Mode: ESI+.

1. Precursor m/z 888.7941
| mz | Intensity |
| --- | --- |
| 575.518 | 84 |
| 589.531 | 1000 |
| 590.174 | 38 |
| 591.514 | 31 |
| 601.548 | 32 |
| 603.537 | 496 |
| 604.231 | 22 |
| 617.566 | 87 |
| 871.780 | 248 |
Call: The ion is C56H106NO6+. This scan alone may not settle the call. RT 68.1 min.

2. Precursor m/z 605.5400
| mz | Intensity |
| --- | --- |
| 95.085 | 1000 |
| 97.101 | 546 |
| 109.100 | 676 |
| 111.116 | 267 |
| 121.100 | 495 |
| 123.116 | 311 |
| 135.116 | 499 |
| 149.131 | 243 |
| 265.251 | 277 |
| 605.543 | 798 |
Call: Low-mass fragments fit 149.131 C11H17+, 135.116 C10H15+, 123.116 C9H15+, 121.100 C9H13+, 111.116 C8H15+, 109.100 C8H13+, 97.101 C7H13+, 95.085 C7H11+. Formula candidates: C34H73N2O6+, score 0.29. RT 68.8 min.

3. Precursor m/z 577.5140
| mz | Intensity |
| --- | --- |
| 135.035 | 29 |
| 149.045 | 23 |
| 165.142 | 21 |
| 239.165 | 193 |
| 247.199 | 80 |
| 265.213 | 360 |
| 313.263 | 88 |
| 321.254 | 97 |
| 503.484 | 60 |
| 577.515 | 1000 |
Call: Ion formula probably C37H69O4+. RT 68.9 min.

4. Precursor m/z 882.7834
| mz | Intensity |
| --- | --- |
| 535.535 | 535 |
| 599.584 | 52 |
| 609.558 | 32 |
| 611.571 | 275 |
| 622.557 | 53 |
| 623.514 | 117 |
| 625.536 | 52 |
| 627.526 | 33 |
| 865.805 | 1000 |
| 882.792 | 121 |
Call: Ion formula probably C57H104NO5+. This scan alone may not settle the call. Some main peaks are unassigned, so the spectrum may be mixed. RT 68.4 min.

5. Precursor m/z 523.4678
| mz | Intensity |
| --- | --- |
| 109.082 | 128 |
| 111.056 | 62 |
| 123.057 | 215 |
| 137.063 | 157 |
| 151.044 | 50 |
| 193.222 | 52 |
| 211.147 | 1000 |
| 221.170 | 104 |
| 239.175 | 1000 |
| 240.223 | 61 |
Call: The ion is C33H63O4+. This scan alone may not settle the call. RT 67.8 min.

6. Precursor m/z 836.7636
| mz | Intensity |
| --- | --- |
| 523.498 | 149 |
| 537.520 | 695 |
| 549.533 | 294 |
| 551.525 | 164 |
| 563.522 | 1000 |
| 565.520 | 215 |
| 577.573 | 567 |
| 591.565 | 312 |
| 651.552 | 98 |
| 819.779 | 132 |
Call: Ion formula probably C52H102NO6+. RT 68.3 min.
Peaks: 537.520 C35H69O3+; 591.565 C39H75O3+; 651.552 C40H75O6+

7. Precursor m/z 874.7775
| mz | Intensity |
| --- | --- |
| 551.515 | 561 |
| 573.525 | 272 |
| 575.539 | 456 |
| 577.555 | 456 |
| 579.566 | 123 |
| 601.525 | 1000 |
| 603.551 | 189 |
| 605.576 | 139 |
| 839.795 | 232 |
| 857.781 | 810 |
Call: Ion formula probably C55H104NO6+. RT 68.5 min.

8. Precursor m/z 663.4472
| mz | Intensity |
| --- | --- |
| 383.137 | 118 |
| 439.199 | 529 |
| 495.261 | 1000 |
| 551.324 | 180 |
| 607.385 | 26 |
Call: [M+H]+ of C42H63O4P; probably Tris(2,4-di-tert-butylphenyl)phosphate, CC(C)(C)c1ccc(OP(=O)(Oc2ccc(C(C)(C)C)cc2C(C)(C)C)Oc2ccc(C(C)(C)C)cc2C(C)(C)C)c(C(C)(C)C)c1 or a near isomer. RT 69.2 min.
Peaks: 383.137 C22H24O4P+; 439.199 C26H32O4P+; 495.261 C30H40O4P+; 551.324 C34H48O4P+
Structure candidates for C42H63O4P [M+H]+, most likely first: Tris(2,4-di-tert-butylphenyl)phosphate, CC(C)(C)c1ccc(OP(=O)(Oc2ccc(C(C)(C)C)cc2C(C)(C)C)Oc2ccc(C(C)(C)C)cc2C(C)(C)C)c(C(C)(C)C)c1 43%; tris(3,5-ditert-butylphenyl) phosphate, CC(C)(C)c1cc(OP(=O)(Oc2cc(C(C)(C)C)cc(C(C)(C)C)c2)Oc2cc(C(C)(C)C)cc(C(C)(C)C)c2)cc(C(C)(C)C)c1 3%; not listed 54%

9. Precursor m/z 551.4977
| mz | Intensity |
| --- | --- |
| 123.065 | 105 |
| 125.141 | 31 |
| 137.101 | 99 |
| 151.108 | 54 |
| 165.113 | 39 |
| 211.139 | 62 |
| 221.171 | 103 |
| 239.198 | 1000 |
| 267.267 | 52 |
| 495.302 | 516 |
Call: The ion is C35H67O4+. This scan alone may not settle the call. RT 69.2 min.
Peaks: 123.065 C4H11O4+; 239.198 C15H27O2+; 267.267 C18H35O+

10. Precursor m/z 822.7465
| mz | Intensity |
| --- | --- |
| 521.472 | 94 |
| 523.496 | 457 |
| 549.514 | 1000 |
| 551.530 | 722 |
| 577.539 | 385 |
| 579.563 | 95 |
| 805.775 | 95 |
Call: The ion is C51H100NO6+. This scan alone may not settle the call. RT 68.5 min.

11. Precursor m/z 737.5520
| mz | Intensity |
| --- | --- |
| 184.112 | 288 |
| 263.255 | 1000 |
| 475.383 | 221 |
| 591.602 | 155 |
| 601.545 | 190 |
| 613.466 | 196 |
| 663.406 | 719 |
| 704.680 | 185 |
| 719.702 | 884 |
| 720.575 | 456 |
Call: Ion formula probably C42H78N2O6P+. This scan alone may not settle the call. Some main peaks are unassigned, so the spectrum may be mixed. RT 68.5 min.

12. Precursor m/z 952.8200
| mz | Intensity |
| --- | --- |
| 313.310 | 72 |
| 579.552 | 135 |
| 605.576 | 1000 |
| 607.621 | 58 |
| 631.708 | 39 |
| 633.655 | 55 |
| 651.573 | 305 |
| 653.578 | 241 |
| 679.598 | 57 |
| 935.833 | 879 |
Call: Ion formula probably C61H110NO6+. This scan alone may not settle the call. RT 69.5 min.

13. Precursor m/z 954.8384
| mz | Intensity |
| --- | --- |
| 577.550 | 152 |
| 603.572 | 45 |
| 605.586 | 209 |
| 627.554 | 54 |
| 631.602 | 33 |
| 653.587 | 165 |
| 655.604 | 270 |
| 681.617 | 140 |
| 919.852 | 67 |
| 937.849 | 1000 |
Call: Ion formula probably C61H112NO6+. This scan alone may not settle the call. RT 69.6 min.

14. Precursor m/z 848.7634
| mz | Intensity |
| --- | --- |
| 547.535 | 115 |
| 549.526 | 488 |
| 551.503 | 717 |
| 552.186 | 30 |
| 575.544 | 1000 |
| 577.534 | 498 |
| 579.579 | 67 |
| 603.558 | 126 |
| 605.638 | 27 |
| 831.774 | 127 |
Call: Ion formula probably C53H102NO6+. RT 68.3 min.

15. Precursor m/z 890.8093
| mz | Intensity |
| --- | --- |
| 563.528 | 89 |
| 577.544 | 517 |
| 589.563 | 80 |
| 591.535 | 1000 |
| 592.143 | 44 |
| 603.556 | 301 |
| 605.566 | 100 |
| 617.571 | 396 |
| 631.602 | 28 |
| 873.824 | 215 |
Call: Ion formula probably C56H108NO6+. RT 69.5 min.

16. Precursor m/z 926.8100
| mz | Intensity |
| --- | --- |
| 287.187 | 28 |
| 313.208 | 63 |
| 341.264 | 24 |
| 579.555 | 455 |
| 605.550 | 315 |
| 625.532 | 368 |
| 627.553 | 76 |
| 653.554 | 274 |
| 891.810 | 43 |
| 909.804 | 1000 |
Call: Ion formula probably C59H108NO6+. This scan alone may not settle the call. RT 69.3 min.
Peaks: 605.550 C42H71NO+•; 627.553 C38H75O6+; 909.804 C59H107NO5+•

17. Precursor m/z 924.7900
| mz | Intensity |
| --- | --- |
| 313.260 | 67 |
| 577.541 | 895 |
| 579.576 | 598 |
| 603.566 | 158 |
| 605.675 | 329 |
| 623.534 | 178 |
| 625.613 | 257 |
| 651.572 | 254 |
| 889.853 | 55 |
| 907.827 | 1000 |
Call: The ion is C59H106NO6+. This scan alone may not settle the call. RT 68.2 min.

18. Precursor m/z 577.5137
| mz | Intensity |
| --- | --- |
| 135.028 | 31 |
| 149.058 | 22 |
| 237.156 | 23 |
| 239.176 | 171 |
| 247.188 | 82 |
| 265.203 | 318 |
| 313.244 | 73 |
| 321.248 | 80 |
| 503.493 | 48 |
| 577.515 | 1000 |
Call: Ion formula probably C37H69O4+. This scan alone may not settle the call. RT 67.9 min.

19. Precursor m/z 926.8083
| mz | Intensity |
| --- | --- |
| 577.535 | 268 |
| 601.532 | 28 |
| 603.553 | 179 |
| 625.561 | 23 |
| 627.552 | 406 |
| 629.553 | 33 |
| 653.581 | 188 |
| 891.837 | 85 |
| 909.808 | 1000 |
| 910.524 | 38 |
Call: Ion formula probably C59H108NO6+. RT 68.2 min.
Peaks: 603.553 C36H75O6+; 627.552 C38H75O6+; 653.581 C44H77O3+; 909.808 C59H107NO5+•

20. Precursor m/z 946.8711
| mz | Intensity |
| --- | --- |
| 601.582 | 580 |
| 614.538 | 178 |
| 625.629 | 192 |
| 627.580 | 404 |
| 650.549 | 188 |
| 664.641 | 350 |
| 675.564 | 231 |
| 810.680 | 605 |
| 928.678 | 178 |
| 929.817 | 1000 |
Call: Ion formula probably C60H116NO6+. RT 68.9 min.

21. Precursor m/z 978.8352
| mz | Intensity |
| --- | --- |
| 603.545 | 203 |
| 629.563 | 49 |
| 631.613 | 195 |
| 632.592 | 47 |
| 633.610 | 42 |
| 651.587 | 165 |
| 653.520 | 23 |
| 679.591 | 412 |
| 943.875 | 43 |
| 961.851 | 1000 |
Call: Ion formula probably C63H112NO6+. This scan alone may not settle the call. RT 68.5 min.

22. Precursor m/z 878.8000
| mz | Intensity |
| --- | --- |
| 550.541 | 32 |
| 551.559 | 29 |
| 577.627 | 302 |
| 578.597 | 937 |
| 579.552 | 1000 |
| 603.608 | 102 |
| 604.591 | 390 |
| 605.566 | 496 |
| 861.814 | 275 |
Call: Ion formula probably C55H106NO6+. What was isolated is the M+2 isotope of that ion. RT 68.8 min.

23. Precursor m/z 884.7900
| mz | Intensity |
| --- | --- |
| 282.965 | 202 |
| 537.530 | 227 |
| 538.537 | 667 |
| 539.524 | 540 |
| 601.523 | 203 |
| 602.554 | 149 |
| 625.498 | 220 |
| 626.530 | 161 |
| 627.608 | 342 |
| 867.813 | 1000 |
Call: Ion formula probably C57H104NO5+. What was isolated is the M+2 isotope of that ion. RT 69.3 min.

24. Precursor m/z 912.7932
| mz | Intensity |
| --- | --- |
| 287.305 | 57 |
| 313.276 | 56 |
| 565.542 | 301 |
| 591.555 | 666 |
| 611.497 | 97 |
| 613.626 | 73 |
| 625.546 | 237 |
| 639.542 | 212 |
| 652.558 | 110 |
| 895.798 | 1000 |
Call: Ion formula probably C58H106NO6+. This scan alone may not settle the call. RT 68.3 min.

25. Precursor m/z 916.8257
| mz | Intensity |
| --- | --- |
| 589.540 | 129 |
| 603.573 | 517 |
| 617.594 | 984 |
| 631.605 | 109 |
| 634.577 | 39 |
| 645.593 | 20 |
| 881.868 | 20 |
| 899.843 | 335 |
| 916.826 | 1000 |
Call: Ion formula probably C58H110NO6+. RT 69.5 min.

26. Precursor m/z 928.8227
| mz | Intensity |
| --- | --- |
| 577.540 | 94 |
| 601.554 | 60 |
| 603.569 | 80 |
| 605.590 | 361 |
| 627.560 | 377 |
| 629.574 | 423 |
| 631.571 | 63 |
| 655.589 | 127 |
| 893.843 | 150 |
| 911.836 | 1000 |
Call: The ion is C59H110NO6+. This scan alone may not settle the call. RT 69.4 min.

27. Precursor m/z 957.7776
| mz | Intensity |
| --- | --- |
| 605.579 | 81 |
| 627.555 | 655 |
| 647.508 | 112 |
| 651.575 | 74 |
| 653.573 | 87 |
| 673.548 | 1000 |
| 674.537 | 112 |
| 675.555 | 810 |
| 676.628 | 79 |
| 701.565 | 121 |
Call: The ion is C61H106NaO6+. This scan alone may not settle the call. RT 68.8 min.

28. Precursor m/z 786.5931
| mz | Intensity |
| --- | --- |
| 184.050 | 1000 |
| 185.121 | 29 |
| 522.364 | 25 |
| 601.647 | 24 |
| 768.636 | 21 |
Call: Ion formula probably C44H85NO8P+. RT 68.6 min.

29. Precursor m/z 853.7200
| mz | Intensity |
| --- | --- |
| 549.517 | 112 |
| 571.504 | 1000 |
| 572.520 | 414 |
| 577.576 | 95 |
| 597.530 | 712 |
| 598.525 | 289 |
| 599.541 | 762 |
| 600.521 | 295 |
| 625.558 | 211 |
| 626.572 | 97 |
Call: Ion formula probably C53H98NaO6+. This scan alone may not settle the call. RT 67.8 min.

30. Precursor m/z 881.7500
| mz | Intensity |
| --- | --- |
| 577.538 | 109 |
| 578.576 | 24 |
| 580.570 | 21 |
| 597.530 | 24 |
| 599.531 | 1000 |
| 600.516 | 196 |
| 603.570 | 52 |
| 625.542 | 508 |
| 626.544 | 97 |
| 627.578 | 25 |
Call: Likely formula C55H102O6 ([M+Na]+, ion C55H102NaO6+). This scan alone may not settle the call. RT 68.9 min.
Peaks: 599.531 C38H72NaO3+

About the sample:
Species: Homo sapiens
Mass spectrometer: LTQ Orbitrap Velos
Preparation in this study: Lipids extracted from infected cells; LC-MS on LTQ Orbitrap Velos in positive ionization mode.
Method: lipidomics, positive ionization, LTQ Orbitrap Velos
Strain: 2B4
Treatment: mock infection
Material: cells
Dose: MOI 5
Time: 12 h post-infection
Data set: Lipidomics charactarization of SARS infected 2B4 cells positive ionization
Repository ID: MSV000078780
